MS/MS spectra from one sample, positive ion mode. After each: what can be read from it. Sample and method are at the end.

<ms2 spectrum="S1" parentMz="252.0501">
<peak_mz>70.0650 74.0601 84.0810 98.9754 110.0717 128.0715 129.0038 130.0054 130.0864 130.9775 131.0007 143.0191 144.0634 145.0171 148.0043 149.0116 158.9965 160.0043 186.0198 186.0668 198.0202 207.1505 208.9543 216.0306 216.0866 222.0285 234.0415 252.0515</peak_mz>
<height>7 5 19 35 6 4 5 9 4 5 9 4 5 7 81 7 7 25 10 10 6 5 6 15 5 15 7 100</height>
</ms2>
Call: [M+Na]+ of C6H15NO6S, probably TES, O=S(=O)(O)CCNC(CO)(CO)CO. Another ion of the same compound would help confirm this. (p = 0.75). Observed at 2.3 min.
Peak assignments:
- m/z 252.0515 C6H15NNaO6S+ precursor
- m/z 234.0415 C6H13NNaO5S+ (H2O lost)
- m/z 160.0043 C3H7NNaO3S+ (C3H8O3 lost)
- m/z 158.9965 C2H7O6S+ (C4H8NNa lost)
- m/z 148.0043 C2H7NNaO3S+
- m/z 144.0634 C4H11NNaO3+
- m/z 130.9775 C2H4NaO3S+
- m/z 130.0864 C6H12NO2+
- m/z 128.0715 C6H10NO2+
- m/z 98.9754 H3O4S+
- m/z 84.0810 C5H10N+
- m/z 74.0601 C3H8NO+
- m/z 70.0650 C4H8N+

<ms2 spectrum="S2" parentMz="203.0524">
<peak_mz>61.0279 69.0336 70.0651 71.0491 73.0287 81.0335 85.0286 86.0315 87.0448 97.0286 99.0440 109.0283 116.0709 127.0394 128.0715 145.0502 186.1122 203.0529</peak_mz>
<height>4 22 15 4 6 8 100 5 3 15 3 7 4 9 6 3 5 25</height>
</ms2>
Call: By mass alone: 73.0287 C3H5O2+. Observed at 2.4 min.

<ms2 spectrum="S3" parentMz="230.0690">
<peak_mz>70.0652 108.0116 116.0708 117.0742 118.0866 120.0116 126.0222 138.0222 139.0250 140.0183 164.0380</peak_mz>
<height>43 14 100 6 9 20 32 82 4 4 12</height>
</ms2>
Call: Best ion formula, uncertain: C6H16NO6S+. Another ion of the same compound would help confirm this. (p = 0.72). Observed at 2.5 min.
Peak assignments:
- m/z 164.0380 C5H10NO3S+ (CH6O3 lost)
- m/z 138.0222 C3H8NO3S+ (C3H8O3 lost)
- m/z 126.0222 C2H8NO3S+
- m/z 120.0116 C3H6NO2S+
- m/z 118.0866 C5H12NO2+
- m/z 116.0708 C5H10NO2+
- m/z 108.0116 C2H6NO2S+
- m/z 70.0652 C4H8N+

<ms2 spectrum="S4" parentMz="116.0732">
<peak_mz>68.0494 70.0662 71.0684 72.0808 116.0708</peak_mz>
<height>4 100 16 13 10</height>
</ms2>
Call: By mass alone: 70.0662 C4H8N+. Observed at 2.5 min.

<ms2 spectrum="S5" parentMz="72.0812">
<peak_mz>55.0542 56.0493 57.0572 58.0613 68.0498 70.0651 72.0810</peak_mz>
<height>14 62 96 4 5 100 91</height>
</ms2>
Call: The ion is C4H10N+. Possibly formed in the source. (p = 1.00). Observed at 2.5 min.
Peak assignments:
- m/z 72.0810 C4H10N+ precursor
- m/z 56.0493 C3H6N+ (CH4 lost)
- m/z 55.0542 C4H7+ (NH3 lost)

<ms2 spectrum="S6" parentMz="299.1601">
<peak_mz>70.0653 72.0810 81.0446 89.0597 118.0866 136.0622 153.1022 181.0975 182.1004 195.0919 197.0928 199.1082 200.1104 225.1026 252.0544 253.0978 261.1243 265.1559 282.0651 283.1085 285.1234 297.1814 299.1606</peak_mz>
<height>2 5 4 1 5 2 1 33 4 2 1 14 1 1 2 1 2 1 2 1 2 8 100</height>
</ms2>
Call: Best ion formula, uncertain: C14H23N2O5+. (p = 0.51). Observed at 2.9 min.
Peak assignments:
- m/z 299.1606 C14H23N2O5+ precursor
- m/z 199.1082 C9H15N2O3+
- m/z 197.0928 C9H13N2O3+
- m/z 195.0919 C13H11N2+
- m/z 181.0975 C9H13N2O2+
- m/z 118.0866 C5H12NO2+
- m/z 81.0446 C4H5N2+
- m/z 72.0810 C4H10N+
- m/z 70.0653 C4H8N+

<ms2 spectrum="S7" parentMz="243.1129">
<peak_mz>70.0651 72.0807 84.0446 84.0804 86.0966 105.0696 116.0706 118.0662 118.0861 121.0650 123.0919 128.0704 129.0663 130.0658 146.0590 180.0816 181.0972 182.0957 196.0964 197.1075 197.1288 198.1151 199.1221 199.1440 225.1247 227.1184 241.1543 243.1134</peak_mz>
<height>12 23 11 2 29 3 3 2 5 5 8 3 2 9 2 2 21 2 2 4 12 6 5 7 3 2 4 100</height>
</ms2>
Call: Best ion formula, uncertain: C14H15N2O2+. Another ion of the same compound would help confirm this. (p = 0.90). Observed at 3.0 min.
Peak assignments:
- m/z 243.1134 C14H15N2O2+ precursor
- m/z 199.1221 C13H15N2+ (CO2 lost)
- m/z 198.1151 C13H14N2+•
- m/z 197.1075 C13H13N2+ (CH2O2 lost)
- m/z 182.0957 C13H12N+ (CH3NO2 lost)
- m/z 180.0816 C13H10N+ (CH5NO2 lost)
- m/z 130.0658 C9H8N+
- m/z 129.0663 C5H9N2O2+
- m/z 128.0704 C6H10NO2+
- m/z 123.0919 C7H11N2+
- m/z 121.0650 C8H9O+
- m/z 118.0662 C8H8N+
- m/z 116.0706 C5H10NO2+
- m/z 105.0696 C8H9+
- m/z 84.0804 C5H10N+
- m/z 84.0446 C4H6NO+
- m/z 72.0807 C4H10N+
- m/z 70.0651 C4H8N+

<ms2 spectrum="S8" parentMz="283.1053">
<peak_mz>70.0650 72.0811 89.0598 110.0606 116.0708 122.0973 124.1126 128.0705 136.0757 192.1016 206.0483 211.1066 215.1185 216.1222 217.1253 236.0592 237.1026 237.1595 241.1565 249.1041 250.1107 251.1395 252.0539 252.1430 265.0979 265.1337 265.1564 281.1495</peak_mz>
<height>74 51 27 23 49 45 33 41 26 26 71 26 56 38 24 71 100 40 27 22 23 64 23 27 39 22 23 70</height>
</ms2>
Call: The ion is C14H16N2NaO3+. Another ion of the same compound would help confirm this. Observed at 3.0 min.

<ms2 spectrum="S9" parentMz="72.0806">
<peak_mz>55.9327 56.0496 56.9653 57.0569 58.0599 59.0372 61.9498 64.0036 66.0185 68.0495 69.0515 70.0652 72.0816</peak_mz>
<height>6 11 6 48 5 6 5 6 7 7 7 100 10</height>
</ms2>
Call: The ion is C4H10N+. Possibly formed in the source. Observed at 3.6 min.

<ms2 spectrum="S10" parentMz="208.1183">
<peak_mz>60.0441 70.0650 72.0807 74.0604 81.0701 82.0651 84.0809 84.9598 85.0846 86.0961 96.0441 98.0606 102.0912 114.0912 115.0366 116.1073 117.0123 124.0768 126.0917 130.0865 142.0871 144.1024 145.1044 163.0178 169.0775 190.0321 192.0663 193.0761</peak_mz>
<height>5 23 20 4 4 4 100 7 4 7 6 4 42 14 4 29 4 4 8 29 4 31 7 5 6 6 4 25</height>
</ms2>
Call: Ion C8H18NO5+, likely [M+H]+ of C8H17NO5; structure open. (p = 0.72). Observed at 3.6 min.
Peak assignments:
- m/z 144.1024 C7H14NO2+ (CH2O2 + H2O lost)
- m/z 130.0865 C6H12NO2+ (C2H6O3 lost)
- m/z 126.0917 C7H12NO+ (CH6O4 lost)
- m/z 124.0768 C7H10NO+ (CH8O4 lost)
- m/z 116.1073 C6H14NO+ (C2H4O4 lost)
- m/z 114.0912 C6H12NO+ (C2H6O4 lost)
- m/z 102.0912 C5H12NO+
- m/z 98.0606 C5H8NO+
- m/z 96.0441 C5H6NO+
- m/z 86.0961 C5H12N+
- m/z 84.0809 C5H10N+
- m/z 82.0651 C5H8N+
- m/z 74.0604 C3H8NO+
- m/z 72.0807 C4H10N+
- m/z 70.0650 C4H8N+
- m/z 60.0441 C2H6NO+

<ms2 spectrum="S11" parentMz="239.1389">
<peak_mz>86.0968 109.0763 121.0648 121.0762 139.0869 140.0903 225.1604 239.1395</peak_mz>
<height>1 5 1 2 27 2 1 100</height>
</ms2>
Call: Best ion formula, uncertain: C12H19N2O3+. (p = 0.50). Observed at 4.2 min.
Peak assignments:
- m/z 239.1395 C12H19N2O3+ precursor
- m/z 139.0869 C7H11N2O+
- m/z 121.0762 C7H9N2+
- m/z 109.0763 C6H9N2+

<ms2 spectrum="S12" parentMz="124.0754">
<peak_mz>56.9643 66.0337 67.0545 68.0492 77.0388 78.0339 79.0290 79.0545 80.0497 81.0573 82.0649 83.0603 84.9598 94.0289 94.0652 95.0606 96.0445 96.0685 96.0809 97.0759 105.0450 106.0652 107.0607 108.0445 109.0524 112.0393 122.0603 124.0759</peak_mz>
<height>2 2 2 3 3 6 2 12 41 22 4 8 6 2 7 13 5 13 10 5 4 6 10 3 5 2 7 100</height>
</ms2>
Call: Ion C7H10NO+, likely [M+H]+ of C7H9NO; structure open. (p = 0.82). Observed at 4.5 min.
Peak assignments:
- m/z 124.0759 C7H10NO+ precursor
- m/z 109.0524 C6H7NO+•
- m/z 108.0445 C6H6NO+ (CH4 lost)
- m/z 106.0652 C7H8N+ (H2O lost)
- m/z 96.0809 C6H10N+ (CO lost)
- m/z 96.0445 C5H6NO+ (C2H4 lost)
- m/z 94.0652 C6H8N+ (CH2O lost)
- m/z 94.0289 C5H4NO+ (C2H6 lost)
- m/z 82.0649 C5H8N+ (C2H2O lost)
- m/z 80.0497 C5H6N+ (C2H4O lost)
- m/z 79.0545 C6H7+ (CH3NO lost)
- m/z 78.0339 C5H4N+ (C2H6O lost)
- m/z 77.0388 C6H5+ (CH5NO lost)
- m/z 68.0492 C4H6N+ (C3H4O lost)
- m/z 67.0545 C5H7+ (C2H3NO lost)
- m/z 66.0337 C4H4N+ (C3H6O lost)
Structure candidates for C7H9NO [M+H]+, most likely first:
- 1-Ethyl-1H-pyrrole-2-carbaldehyde, CCn1cccc1C=O 7%
- 4-amino-2-methylphenol, Cc1cc(N)ccc1O 4%
- 5-Amino-2-methylphenol, Cc1ccc(N)cc1O 4%
- other 85%

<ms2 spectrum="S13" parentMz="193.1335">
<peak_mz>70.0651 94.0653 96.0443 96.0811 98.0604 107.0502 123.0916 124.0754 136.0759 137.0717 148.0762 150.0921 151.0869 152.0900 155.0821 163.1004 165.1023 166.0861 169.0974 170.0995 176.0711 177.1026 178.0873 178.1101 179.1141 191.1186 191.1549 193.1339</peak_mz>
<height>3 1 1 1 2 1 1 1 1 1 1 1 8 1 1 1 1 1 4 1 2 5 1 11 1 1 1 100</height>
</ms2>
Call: Ion C11H17N2O+, likely [M+H]+ of C11H16N2O; structure open. (p = 0.77). Observed at 4.6 min.
Peak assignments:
- m/z 193.1339 C11H17N2O+ precursor
- m/z 178.1101 C10H14N2O+•
- m/z 177.1026 C10H13N2O+ (CH4 lost)
- m/z 165.1023 C9H13N2O+ (C2H4 lost)
- m/z 151.0869 C8H11N2O+ (C3H6 lost)
- m/z 150.0921 C9H12NO+ (C2H5N lost)
- m/z 148.0762 C9H10NO+ (C2H7N lost)
- m/z 137.0717 C7H9N2O+ (C4H8 lost)
- m/z 136.0759 C8H10NO+ (C3H7N lost)
- m/z 124.0754 C7H10NO+ (C4H7N lost)
- m/z 123.0916 C7H11N2+ (C4H6O lost)
- m/z 107.0502 C7H7O+ (C4H10N2 lost)
- m/z 98.0604 C5H8NO+ (C6H9N lost)
- m/z 96.0811 C6H10N+ (C5H7NO lost)
- m/z 96.0443 C5H6NO+ (C6H11N lost)
- m/z 94.0653 C6H8N+ (C5H9NO lost)
- m/z 70.0651 C4H8N+

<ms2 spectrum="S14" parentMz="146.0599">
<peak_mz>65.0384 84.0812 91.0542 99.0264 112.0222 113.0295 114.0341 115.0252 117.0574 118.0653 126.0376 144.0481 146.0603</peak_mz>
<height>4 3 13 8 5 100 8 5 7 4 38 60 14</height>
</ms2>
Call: The ion is C9H8NO+. Much of the strong signal is not assigned to this ion. Observed at 4.7 min.

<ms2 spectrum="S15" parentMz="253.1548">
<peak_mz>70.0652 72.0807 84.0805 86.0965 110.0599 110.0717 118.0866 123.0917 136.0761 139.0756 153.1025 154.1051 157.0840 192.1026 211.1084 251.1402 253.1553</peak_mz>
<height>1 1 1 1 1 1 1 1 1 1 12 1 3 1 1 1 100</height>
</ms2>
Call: Tentative formulas, best first: C13H21N2O3+ (score 0.69, explains 79%). If right, neutral C13H20N2O3, [M+H]+. Assuming C13H21N2O3+: main product ions: 211.1084 C10H15N2O3+, 192.1026 C11H14NO2+, 153.1025 C8H13N2O+, 139.0756 C8H11O2+, 136.0761 C8H10NO+, 123.0917 C7H11N2+, 118.0866 C5H12NO2+, 110.0599 C6H8NO+, 86.0965 C5H12N+, 84.0805 C5H10N+, 72.0807 C4H10N+, 70.0652 C4H8N+. Observed at 4.8 min.

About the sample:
Acquired on: maXis
Preparation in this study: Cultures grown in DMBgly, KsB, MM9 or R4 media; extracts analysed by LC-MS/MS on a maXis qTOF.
Sample: run type: medium control; medium: R4
Data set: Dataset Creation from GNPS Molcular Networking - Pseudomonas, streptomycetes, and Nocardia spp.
